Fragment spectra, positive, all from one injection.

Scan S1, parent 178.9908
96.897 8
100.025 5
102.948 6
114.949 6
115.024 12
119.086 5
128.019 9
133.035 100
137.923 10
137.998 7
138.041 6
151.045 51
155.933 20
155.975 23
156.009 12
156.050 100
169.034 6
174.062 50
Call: Reads as inorganic or metal-containing ion. A better scan would help confirm this. Observed at 30 s.

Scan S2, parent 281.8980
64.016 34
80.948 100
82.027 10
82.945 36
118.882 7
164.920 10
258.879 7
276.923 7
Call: Reads as inorganic or metal-containing ion. Observed at 37 s.

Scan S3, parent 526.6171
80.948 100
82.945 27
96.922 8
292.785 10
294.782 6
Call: Reads as inorganic or metal-containing ion. Observed at 39 s.

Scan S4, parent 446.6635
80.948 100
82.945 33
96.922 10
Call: Reads as inorganic or metal-containing ion. Observed at 41 s.

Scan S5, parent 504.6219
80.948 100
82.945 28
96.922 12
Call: Reads as inorganic or metal-containing ion. Observed at 42 s.

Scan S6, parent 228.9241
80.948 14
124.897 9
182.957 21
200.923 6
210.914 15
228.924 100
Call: Reads as inorganic or metal-containing ion. Observed at 43 s.

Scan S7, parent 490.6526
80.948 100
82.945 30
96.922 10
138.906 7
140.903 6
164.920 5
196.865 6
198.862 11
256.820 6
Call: Reads as inorganic or metal-containing ion. Observed at 43 s.

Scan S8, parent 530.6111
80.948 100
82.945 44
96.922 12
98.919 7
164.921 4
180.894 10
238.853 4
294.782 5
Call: Reads as inorganic or metal-containing ion. Observed at 43 s.

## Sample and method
Source given for the study: environmental samples
Acquired on: Q Exactive
Setting: shipboard incubation experiment
Material: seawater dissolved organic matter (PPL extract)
Method: LC-MS/MS positive mode, Q Exactive
Study: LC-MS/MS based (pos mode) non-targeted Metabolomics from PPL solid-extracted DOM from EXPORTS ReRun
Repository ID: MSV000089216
